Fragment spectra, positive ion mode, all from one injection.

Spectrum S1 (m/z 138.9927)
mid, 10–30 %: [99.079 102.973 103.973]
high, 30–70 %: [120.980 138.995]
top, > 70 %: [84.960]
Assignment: Likely calcium adduct ion: CaCH7O5+. RT 3.4 min.

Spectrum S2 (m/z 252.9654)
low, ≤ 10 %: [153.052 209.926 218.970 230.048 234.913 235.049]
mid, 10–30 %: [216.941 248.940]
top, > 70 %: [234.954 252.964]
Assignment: Reads as inorganic or metal-containing ion. This scan alone may not settle the call. RT 3.4 min.

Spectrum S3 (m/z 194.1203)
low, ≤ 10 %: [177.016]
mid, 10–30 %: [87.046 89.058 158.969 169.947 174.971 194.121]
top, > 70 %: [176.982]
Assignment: Reads as inorganic or metal-containing ion. RT 3.4 min.

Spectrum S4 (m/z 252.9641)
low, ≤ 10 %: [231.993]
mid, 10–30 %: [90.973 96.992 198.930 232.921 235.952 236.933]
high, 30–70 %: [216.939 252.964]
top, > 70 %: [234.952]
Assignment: Reads as inorganic or metal-containing ion. RT 3.5 min.

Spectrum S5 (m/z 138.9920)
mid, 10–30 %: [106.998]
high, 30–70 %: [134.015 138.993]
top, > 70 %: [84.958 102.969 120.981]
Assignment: Likely calcium adduct ion: CaCH7O5+. RT 3.5 min.

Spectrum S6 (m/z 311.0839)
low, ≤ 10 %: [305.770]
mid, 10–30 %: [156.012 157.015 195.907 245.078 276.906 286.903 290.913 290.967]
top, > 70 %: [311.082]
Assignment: Composition C12H15N4O4S+; not identified further. This scan alone may not settle the call. RT 3.5 min.

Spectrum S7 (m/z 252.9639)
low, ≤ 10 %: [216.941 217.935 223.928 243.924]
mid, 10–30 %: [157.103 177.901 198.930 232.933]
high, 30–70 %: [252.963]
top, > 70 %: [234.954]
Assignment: Reads as inorganic or metal-containing ion. RT 3.5 min.

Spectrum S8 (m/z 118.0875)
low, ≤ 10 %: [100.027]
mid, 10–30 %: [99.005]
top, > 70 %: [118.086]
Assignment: Ion formula probably C5H12NO2+. This scan alone may not settle the call. RT 3.5 min.

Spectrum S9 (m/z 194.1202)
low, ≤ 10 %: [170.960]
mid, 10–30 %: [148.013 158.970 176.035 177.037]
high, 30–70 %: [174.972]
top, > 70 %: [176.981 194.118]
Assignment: Reads as inorganic or metal-containing ion. RT 3.5 min.

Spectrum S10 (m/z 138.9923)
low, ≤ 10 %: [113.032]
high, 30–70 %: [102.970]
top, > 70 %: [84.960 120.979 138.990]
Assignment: Likely calcium adduct ion: CaCH7O5+. RT 3.5 min.

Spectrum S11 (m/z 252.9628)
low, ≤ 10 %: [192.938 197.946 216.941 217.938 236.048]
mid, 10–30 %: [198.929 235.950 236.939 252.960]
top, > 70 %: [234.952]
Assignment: Reads as inorganic or metal-containing ion. RT 3.5 min.

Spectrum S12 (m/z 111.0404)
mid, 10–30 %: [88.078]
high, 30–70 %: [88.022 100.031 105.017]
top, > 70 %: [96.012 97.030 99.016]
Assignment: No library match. Formula: undetermined. RT 3.5 min.

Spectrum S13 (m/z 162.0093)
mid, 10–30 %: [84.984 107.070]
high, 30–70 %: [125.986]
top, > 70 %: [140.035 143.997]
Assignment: Reads as inorganic or metal-containing ion. This scan alone may not settle the call. RT 3.5 min.

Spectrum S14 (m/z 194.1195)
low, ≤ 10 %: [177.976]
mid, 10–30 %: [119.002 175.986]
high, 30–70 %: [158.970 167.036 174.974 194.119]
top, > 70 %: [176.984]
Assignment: Reads as inorganic or metal-containing ion. RT 3.6 min.

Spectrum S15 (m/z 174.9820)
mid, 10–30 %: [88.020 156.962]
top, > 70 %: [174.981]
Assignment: Reads as inorganic or metal-containing ion. This scan alone may not settle the call. RT 3.6 min.

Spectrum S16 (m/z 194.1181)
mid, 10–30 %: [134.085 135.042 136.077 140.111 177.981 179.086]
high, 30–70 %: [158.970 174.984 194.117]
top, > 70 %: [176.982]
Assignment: Ion formula probably C11H16NO2+. This scan alone may not settle the call. Much of the strong signal is not assigned to this ion. RT 3.6 min.

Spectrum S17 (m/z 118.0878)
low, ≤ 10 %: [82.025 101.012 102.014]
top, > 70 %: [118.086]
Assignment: Ion formula probably C5H12NO2+. This scan alone may not settle the call. RT 3.6 min.

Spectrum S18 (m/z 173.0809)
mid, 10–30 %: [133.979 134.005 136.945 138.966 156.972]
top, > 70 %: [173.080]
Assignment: Ion formula probably C8H13O4+. RT 3.6 min.

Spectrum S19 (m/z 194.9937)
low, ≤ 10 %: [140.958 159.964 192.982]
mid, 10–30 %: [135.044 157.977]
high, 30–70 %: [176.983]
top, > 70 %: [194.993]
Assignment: Reads as inorganic or metal-containing ion. RT 3.7 min.

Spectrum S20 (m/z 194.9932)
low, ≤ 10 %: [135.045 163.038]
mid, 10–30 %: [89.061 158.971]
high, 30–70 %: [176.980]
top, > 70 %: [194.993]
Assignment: Reads as inorganic or metal-containing ion. This scan alone may not settle the call. RT 3.7 min.

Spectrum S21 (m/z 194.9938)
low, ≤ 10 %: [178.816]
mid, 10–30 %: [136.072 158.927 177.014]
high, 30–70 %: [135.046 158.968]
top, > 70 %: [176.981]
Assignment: Reads as inorganic or metal-containing ion. RT 3.7 min.

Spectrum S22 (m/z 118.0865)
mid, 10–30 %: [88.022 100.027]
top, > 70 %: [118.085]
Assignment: Ion formula probably C5H12NO2+. This scan alone may not settle the call. RT 3.8 min.

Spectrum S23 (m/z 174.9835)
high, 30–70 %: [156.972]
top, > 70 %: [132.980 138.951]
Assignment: Reads as inorganic or metal-containing ion. This scan alone may not settle the call. RT 3.8 min.

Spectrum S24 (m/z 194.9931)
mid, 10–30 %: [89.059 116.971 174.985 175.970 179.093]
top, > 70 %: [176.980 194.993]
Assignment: Reads as inorganic or metal-containing ion. RT 3.8 min.

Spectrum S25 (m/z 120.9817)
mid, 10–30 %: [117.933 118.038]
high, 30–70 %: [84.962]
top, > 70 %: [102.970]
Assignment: Reads as inorganic or metal-containing ion. This scan alone may not settle the call. RT 3.8 min.

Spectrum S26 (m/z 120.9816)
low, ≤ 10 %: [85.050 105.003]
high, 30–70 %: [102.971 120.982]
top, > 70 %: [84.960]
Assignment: Reads as inorganic or metal-containing ion. This scan alone may not settle the call. RT 3.8 min.

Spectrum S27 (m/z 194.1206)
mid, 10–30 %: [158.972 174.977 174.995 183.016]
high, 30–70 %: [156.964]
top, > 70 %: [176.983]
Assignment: Reads as inorganic or metal-containing ion. This scan alone may not settle the call. RT 3.9 min.

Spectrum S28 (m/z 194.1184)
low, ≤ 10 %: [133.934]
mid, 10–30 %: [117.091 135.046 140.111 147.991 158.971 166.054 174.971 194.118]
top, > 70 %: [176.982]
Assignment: Reads as inorganic or metal-containing ion. RT 3.9 min.

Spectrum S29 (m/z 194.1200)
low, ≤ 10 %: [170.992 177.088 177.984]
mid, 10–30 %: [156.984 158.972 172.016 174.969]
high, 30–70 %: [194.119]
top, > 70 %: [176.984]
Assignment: Reads as inorganic or metal-containing ion. RT 3.9 min.

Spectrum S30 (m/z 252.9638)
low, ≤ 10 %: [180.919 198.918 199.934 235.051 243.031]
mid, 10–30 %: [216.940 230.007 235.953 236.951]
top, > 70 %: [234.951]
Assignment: Reads as inorganic or metal-containing ion. RT 4.1 min.

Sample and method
Source: Homo sapiens
MS platform: maXis
Material: facial skin swab
Extract: ethanol-water 1:1
Method: C18 reverse phase, ESI positive, maXis
Clinical group: healthy
Dataset: Shiseido skin samples
